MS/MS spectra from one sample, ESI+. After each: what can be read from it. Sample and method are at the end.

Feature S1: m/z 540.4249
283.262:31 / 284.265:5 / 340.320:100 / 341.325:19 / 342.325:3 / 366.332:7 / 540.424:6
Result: Likely formula C31H57NO6 ([M+H]+, ion C31H58NO6+). tR 7.5 min.
Annotated peaks: 540.424 C31H58NO6+ precursor; 340.320 C21H42NO2+; 283.262 C18H35O2+
Candidates for C31H57NO6 [M+H]+, with the chance of each: CCCCCCCCCCCCCCCC(=O)OCCN1C(C)(C)CC(OC(=O)CCC(=O)O)CC1(C)C (in silico), p=0.23; none of these, p=0.77

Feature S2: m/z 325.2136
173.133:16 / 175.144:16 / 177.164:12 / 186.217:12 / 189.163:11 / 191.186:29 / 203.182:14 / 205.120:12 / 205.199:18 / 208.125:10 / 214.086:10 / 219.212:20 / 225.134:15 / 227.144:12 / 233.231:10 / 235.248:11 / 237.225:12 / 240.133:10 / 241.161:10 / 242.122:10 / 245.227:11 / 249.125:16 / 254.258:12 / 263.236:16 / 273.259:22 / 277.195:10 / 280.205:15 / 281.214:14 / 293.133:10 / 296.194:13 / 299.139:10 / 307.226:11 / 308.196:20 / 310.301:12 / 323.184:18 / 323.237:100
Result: Tentative composition C20H30NaO2+. This ion alone may not settle the call. Some main peaks are unassigned, so the spectrum may be mixed. tR 7.6 min.

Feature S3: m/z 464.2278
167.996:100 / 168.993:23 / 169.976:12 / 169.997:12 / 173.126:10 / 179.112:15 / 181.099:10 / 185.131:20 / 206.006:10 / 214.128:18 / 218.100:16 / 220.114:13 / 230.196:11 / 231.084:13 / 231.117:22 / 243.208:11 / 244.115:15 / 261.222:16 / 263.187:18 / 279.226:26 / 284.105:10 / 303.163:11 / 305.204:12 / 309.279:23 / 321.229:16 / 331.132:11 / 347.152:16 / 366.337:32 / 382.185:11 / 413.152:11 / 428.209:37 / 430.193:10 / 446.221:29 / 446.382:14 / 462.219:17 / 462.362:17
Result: Tentative composition C24H34NO8+. A better scan would help confirm this. Some main peaks are unassigned, so the spectrum may be mixed. tR 7.6 min.

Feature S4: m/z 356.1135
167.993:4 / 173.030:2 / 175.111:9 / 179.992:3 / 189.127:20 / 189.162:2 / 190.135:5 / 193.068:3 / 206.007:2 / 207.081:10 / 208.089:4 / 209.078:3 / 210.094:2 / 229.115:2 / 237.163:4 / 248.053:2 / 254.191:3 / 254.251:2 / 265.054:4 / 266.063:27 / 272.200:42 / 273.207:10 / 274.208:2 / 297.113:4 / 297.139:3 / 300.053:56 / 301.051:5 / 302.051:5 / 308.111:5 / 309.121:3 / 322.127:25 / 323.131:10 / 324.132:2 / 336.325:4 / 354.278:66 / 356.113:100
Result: Tentative composition C20H22NOS2+. A better scan would help confirm this. tR 7.7 min.

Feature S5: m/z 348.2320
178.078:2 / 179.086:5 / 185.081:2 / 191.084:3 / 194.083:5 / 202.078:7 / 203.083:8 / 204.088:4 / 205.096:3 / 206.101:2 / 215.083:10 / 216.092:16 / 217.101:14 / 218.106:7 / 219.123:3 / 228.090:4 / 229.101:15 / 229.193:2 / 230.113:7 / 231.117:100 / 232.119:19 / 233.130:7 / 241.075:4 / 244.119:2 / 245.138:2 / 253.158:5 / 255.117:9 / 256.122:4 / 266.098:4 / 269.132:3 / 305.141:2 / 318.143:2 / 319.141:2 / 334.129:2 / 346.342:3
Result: Tentative composition C24H30NO+. tR 7.7 min.
Annotated peaks: 253.158 C18H21O+ (C6H9N lost); 231.117 C18H15+ (C6H15NO lost); 217.101 C17H13+ (C7H17NO lost); 179.086 C14H11+ (C10H19NO lost)
Candidates for C24H29NO [M+H]+, with the chance of each: Dexclamol, CC(C)C1(O)CCN2CC3c4ccccc4CCc4cccc(c43)C2C1, p=0.13; none of these, p=0.87

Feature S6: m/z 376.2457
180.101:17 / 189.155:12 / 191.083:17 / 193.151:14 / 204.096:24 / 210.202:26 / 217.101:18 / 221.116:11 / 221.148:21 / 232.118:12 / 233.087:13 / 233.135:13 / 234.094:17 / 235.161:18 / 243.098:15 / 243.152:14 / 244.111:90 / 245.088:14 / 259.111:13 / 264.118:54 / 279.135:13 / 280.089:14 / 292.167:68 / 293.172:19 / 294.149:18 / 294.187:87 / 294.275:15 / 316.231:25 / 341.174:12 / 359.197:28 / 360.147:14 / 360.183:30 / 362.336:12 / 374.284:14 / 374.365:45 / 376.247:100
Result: Tentative composition C20H35NNaO4+. A better scan would help confirm this. Some main peaks are unassigned, so the spectrum may be mixed. tR 7.5 min.

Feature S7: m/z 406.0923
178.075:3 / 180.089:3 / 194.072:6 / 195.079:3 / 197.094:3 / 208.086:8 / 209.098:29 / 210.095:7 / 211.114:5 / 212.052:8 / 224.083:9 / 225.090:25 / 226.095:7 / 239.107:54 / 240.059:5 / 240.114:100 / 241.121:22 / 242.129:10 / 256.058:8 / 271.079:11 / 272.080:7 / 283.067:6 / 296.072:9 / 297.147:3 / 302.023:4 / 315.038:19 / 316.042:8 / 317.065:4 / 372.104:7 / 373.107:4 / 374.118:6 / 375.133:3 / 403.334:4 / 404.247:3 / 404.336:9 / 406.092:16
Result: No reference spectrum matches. Tentative formulas, best first: C17H21NNaO7S+ (86% of fragment height). tR 7.6 min.

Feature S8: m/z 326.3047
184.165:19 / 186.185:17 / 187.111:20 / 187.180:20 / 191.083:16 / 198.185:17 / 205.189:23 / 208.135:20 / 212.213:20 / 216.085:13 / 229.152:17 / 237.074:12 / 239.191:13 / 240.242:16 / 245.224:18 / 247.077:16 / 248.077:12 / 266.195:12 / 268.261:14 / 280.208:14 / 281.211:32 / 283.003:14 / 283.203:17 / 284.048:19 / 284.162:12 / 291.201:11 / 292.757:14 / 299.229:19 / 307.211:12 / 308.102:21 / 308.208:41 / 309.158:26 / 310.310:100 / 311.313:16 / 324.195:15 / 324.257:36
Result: Composition C20H40NO2+; not identified further. Some main peaks are unassigned, so the spectrum may be mixed. tR 7.5 min.

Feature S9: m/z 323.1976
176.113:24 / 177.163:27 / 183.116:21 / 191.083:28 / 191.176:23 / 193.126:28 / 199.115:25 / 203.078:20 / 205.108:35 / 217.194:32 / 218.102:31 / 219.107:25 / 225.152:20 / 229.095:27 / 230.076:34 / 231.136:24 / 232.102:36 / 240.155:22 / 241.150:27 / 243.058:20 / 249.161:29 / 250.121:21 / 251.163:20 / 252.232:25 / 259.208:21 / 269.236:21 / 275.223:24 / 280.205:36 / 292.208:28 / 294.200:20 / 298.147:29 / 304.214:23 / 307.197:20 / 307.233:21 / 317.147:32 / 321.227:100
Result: Composition C20H28NaO2+; not identified further. This ion alone may not settle the call. Some main peaks are unassigned, so the spectrum may be mixed. tR 7.5 min.

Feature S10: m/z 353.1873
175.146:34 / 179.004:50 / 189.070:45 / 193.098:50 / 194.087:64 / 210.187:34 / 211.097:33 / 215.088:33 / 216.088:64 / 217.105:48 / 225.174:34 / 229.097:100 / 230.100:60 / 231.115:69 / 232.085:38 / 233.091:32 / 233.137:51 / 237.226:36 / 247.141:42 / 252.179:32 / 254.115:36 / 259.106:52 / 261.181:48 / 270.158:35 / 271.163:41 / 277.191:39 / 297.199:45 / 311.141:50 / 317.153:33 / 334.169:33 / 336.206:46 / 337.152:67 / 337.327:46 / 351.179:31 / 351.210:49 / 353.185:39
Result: Tentative composition C24H26NaO+. This ion alone may not settle the call. Some main peaks are unassigned, so the spectrum may be mixed. tR 7.7 min.

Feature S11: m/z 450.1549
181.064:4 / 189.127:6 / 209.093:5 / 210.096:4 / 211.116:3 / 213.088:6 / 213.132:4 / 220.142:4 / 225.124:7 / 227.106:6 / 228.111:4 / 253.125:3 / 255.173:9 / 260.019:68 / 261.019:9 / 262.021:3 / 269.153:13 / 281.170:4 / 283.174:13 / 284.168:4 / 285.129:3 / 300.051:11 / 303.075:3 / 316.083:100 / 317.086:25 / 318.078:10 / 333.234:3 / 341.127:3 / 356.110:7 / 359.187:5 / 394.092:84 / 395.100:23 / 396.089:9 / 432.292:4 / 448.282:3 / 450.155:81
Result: Tentative composition C26H28NO2S2+. tR 7.6 min.
Annotated peaks: 450.155 C26H28NO2S2+ precursor; 395.100 C22H21NO2S2+•; 394.092 C22H20NO2S2+ (C4H8 lost); 356.110 C23H18NOS+ (C3H10OS lost); 316.083 C17H18NOS2+ (C9H10O lost); 300.051 C16H14NOS2+ (C10H14O lost); 269.153 C18H21O2+ (C8H7NS2 lost); 260.019 C13H10NOS2+ (C13H18O lost); 255.173 C18H23O+ (C8H5NOS2 lost); 227.106 C15H15O2+; 189.127 C13H17O+; 181.064 C13H9O+

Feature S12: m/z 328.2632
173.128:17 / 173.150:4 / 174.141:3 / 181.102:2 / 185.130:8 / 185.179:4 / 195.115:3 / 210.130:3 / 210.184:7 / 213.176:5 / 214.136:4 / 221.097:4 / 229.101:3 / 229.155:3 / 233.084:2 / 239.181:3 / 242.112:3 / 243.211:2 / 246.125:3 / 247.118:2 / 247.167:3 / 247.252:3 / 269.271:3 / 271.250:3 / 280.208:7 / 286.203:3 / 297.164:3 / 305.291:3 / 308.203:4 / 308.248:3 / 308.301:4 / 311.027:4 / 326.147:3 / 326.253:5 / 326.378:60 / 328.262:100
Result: Tentative composition C22H34NO+. A better scan would help confirm this. tR 7.5 min.

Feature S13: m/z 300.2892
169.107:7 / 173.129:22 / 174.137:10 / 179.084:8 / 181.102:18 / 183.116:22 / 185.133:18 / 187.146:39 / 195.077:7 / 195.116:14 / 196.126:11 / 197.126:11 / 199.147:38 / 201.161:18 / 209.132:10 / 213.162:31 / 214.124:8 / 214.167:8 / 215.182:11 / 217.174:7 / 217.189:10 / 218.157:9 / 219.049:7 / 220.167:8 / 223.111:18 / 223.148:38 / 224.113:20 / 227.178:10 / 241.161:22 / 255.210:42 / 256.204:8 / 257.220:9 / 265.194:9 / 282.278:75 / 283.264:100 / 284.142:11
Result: Composition C18H38NO2+; not identified further. Some main peaks are unassigned, so the spectrum may be mixed. tR 7.5 min.

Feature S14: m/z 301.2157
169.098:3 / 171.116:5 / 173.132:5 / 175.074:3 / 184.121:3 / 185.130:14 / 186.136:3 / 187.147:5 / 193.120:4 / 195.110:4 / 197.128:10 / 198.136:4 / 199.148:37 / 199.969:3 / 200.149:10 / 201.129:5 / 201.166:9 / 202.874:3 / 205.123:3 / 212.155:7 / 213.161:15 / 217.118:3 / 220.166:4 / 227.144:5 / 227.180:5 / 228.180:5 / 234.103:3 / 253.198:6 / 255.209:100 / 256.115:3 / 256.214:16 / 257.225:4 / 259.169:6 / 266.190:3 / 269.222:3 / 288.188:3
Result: Composition C20H29O2+; not identified further. A better scan would help confirm this. tR 7.5 min.
Annotated peaks: 259.169 C17H23O2+ (C3H6 lost); 255.209 C19H27+ (CH2O2 lost); 227.180 C17H23+ (C3H6O2 lost); 199.148 C15H19+ (C5H10O2 lost); 173.132 C13H17+ (C7H12O2 lost); 171.116 C13H15+ (C7H14O2 lost)
Candidates for C20H28O2 [M+H]+, with the chance of each: dehydroabietic acid, CC(C)c1ccc2c(c1)CCC1C(C)(C(=O)O)CCCC21C, p=0.18; Grandiflorenic acid, C=C1CC2C=C3C(CCC4C(C)(C(=O)O)CCCC34C)(C1)C2, p=0.10; CC(C)c1ccc2c(c1)CCC1C(C)(OC=O)CCCC21C, p=0.05; none of these, p=0.67

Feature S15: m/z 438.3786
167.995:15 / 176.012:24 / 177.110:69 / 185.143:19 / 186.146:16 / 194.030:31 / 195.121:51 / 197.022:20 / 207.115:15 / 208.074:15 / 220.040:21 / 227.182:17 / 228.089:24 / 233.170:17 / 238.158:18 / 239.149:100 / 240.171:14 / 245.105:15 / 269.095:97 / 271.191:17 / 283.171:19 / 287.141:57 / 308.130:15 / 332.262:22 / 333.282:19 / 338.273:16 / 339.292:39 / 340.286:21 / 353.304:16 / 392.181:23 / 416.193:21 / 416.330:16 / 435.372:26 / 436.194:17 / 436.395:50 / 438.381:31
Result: Tentative composition C23H52NO6+. Some main peaks are unassigned, so the spectrum may be mixed. tR 7.7 min.

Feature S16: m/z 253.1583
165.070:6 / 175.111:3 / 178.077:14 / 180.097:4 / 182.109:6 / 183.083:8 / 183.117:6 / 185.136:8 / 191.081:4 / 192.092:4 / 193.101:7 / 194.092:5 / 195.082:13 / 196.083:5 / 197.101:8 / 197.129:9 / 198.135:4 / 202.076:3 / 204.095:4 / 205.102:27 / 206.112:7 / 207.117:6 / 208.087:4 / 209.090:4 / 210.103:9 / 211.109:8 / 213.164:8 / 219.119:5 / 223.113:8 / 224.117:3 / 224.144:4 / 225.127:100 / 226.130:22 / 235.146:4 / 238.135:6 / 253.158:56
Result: Likely formula C18H20O ([M+H]+, ion C18H21O+). tR 7.7 min.
Annotated peaks: 253.158 C18H21O+ precursor; 225.127 C16H17O+ (C2H4 lost); 207.117 C16H15+ (C2H6O lost); 205.102 C16H13+ (C2H8O lost); 193.101 C15H13+ (C3H8O lost); 183.117 C14H15+ (C4H6O lost); 178.077 C14H10+•; 165.070 C13H9+ (C5H12O lost)

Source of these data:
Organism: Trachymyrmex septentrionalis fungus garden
Acquired on: maXis
This injection: extract: dichloromethane/methanol; method: C18 reversed phase, ESI, maXis Q-TOF; material: fungus garden
Project: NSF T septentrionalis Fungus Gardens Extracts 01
